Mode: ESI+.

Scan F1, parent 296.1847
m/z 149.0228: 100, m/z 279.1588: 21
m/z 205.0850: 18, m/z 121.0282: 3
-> Likely Dibutyl phthalate, CCCCOC(=O)c1ccccc1C(=O)OCCCC or a close isomer (C16H22O4, [M+NH4]+). Likely class: Benzene and substituted derivatives. Confidence 0.90. Retention 0.2 min.
Ranked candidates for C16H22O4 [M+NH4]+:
Dibutyl phthalate, CCCCOC(=O)c1ccccc1C(=O)OCCCC, p=45%
Diisobutyl phthalate, CC(C)COC(=O)c1ccccc1C(=O)OCC(C)C, p=3%
other, p=52%
Fragment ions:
149.0228 = C8H5O3+
279.1588 = C16H23O4+

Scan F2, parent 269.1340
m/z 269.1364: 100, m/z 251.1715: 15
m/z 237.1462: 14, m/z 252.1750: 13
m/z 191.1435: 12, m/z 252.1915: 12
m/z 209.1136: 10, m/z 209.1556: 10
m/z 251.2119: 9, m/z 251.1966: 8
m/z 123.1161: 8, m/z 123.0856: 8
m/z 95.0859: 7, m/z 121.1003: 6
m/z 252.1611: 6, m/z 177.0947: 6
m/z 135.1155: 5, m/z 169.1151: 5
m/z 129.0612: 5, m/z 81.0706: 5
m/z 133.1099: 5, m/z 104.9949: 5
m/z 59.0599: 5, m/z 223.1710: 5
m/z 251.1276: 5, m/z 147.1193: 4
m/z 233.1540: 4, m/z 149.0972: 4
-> Precursor loses C2H4O2 to 209.1136. Low-mass fragments fit 123.1161 C9H15+, 95.0859 C7H11+, 81.0706 C6H9+, 59.0599 C2H7N2+. Formula: undetermined. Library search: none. Retention 0.5 min.

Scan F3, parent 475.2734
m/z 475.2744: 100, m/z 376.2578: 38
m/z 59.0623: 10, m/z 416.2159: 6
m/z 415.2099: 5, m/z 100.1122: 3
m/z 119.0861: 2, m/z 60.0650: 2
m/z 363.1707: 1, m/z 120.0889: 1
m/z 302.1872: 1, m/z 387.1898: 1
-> Low-mass fragments fit 119.0861 C9H11+, 100.1122 C6H14N+. Formula: undetermined. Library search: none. Retention 0.7 min.

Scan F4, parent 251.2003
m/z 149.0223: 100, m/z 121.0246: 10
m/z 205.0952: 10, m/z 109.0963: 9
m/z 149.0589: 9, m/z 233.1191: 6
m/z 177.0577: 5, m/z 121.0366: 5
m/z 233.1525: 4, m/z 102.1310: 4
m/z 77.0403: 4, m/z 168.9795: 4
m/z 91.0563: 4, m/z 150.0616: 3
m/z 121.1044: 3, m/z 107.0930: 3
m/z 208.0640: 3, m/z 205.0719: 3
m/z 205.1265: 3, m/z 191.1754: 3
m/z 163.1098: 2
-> Best ion formula, uncertain: C16H27O2+. Another ion of the same compound would help confirm this. Retention 0.9 min.

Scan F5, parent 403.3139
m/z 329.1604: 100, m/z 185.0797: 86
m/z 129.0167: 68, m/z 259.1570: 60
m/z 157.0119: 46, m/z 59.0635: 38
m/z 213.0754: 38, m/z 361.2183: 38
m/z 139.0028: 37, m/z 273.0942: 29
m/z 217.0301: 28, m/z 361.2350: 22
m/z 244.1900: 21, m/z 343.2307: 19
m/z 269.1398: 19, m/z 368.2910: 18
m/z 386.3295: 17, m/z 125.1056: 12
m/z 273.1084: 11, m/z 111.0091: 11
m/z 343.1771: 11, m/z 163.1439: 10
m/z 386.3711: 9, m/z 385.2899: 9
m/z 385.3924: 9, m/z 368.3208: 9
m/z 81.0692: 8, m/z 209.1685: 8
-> Low-mass fragments fit 163.1439 C7H19N2O2+, 81.0692 C6H9+. Formula: undetermined. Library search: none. Retention 1.4 min.

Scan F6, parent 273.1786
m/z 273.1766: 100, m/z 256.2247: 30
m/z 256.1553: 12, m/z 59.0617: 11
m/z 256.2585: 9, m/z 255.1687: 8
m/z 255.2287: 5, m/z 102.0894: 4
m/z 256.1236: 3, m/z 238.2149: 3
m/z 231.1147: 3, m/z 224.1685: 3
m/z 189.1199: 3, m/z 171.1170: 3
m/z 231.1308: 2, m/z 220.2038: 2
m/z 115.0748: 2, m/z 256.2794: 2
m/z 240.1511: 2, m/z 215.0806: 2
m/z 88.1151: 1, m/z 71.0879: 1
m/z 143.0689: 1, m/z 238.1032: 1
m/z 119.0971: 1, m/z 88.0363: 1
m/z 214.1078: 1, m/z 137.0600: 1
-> Precursor loses H2O to 255.1687. Formula: undetermined. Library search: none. Retention 1.4 min.

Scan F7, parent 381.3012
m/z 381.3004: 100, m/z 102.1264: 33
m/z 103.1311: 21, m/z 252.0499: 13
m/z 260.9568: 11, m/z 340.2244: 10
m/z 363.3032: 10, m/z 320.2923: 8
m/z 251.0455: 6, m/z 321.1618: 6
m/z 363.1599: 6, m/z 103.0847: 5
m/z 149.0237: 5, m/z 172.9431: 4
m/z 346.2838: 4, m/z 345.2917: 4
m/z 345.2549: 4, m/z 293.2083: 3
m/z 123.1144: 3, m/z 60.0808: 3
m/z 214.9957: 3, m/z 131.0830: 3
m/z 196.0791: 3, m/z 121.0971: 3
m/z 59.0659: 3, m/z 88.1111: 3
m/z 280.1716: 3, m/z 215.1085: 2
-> Low-mass fragments fit 121.0971 C4H13N2O2+, 88.1111 C5H14N+, 60.0808 C3H10N+. Formula: undetermined. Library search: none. Retention 1.5 min.

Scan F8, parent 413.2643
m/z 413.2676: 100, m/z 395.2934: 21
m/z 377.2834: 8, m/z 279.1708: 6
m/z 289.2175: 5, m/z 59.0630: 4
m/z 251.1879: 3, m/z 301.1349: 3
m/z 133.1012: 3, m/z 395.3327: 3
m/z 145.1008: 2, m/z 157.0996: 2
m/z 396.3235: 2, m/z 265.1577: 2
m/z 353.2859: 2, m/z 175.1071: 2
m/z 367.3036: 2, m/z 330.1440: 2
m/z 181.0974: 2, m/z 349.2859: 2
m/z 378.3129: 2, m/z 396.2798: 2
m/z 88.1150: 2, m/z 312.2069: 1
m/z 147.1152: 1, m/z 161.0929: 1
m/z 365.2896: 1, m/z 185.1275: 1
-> Low-mass fragments fit 145.1008 C11H13+, 133.1012 C10H13+. Formula: undetermined. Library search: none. Retention 1.5 min.

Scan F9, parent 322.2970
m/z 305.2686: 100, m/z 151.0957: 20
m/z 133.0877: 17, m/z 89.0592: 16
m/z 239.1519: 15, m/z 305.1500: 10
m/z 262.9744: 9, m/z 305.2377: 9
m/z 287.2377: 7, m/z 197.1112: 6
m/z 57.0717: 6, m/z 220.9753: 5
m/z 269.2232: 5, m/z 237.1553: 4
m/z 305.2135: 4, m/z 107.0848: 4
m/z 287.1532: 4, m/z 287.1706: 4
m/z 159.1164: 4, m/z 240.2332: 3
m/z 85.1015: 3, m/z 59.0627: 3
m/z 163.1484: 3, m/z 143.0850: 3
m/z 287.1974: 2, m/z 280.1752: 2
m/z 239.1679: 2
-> [M+NH4]+ of C17H36O4; a weak lead is 2-[2-(2-undecoxyethoxy)ethoxy]ethanol, CCCCCCCCCCCOCCOCCOCCO or something close to it. Likely class: Organooxygen compounds. Confidence 0.64. Retention 1.6 min.
Ranked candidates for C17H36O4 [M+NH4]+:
2-[2-(2-undecoxyethoxy)ethoxy]ethanol, CCCCCCCCCCCOCCOCCOCCO, p=64%
other, p=36%
Fragment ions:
151.0957 = C6H15O4+
305.2686 = C17H37O4+

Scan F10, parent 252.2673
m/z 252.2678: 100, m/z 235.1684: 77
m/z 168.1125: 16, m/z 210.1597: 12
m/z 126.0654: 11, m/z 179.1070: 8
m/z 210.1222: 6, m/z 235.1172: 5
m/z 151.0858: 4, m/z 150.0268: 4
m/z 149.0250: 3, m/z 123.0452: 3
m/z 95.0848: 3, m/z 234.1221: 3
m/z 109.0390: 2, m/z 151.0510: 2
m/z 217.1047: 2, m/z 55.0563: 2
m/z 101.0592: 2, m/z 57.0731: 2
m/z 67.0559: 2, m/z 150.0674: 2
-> Formula: undetermined. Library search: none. Retention 1.8 min.

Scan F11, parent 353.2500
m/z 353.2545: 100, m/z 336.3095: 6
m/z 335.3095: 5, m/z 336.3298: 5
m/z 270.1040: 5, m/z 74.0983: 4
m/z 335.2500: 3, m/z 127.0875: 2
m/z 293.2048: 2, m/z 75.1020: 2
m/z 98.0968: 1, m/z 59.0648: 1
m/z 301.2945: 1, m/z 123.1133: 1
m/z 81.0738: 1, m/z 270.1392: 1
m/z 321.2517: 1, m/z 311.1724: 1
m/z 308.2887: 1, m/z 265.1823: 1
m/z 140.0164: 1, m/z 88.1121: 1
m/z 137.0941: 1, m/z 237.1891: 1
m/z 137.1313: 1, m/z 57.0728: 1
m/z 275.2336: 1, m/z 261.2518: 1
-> Low-mass fragments fit 127.0875 C6H11N2O+, 98.0968 C6H12N+, 88.1121 C5H14N+. Formula: undetermined. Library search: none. Retention 2.0 min.

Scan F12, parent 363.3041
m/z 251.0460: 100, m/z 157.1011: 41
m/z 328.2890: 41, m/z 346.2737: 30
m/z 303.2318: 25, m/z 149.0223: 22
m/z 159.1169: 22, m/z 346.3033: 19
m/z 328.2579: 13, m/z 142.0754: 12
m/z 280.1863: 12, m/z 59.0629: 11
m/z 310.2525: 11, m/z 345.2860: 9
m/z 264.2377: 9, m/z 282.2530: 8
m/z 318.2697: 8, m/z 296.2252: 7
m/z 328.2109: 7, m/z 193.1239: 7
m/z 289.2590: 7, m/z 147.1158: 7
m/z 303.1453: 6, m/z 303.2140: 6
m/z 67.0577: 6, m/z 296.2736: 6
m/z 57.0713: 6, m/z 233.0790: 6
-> Low-mass fragments fit 159.1169 C12H15+, 157.1011 C12H13+, 147.1158 C11H15+. Formula: undetermined. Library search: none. Retention 2.1 min.

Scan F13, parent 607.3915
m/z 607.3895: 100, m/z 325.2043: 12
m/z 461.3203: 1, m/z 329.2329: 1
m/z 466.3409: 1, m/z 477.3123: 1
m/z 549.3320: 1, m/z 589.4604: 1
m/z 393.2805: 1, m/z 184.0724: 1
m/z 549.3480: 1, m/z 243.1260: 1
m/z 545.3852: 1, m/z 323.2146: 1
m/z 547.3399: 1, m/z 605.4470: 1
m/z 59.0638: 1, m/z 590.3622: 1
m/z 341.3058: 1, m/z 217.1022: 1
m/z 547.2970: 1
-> Formula candidates: C32H55N4O5S+, score 0.09. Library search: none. Retention 2.4 min.

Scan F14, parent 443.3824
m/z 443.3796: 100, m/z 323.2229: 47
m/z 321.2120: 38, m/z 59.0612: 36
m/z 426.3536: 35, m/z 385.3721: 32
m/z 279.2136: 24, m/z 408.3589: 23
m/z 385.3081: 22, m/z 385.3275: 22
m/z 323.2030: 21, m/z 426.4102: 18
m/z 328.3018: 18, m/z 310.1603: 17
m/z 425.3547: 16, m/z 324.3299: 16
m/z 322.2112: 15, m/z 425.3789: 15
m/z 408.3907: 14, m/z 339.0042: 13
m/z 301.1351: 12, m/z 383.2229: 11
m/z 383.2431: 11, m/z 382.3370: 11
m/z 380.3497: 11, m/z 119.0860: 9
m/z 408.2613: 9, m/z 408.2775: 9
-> Low-mass fragments fit 119.0860 C9H11+, 59.0612 C2H7N2+. Formula: undetermined. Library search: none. Retention 2.6 min.

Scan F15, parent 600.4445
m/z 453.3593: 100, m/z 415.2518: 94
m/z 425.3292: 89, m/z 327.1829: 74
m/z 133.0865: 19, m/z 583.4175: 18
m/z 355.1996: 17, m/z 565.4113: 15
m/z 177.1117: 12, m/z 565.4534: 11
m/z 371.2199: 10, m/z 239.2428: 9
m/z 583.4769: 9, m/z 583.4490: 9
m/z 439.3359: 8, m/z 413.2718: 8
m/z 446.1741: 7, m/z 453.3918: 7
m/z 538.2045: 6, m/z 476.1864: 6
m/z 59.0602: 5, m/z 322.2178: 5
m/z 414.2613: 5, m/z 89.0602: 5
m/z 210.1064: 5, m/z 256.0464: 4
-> Precursor loses NH3 to 583.4175. Low-mass fragments fit 133.0865 C6H13O3+, 59.0602 C2H7N2+. Commonly read as 133.0865 (polyethylene glycol unit), though other structures fit. Formula: undetermined. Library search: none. Retention 2.6 min.

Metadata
Sample origin: Mus musculus
Material: macrophages
Method: QTOF positive mode
Treatment: adipocyte conditioned medium, palmitate + oleate
Genotype: RAGE knockout
Study: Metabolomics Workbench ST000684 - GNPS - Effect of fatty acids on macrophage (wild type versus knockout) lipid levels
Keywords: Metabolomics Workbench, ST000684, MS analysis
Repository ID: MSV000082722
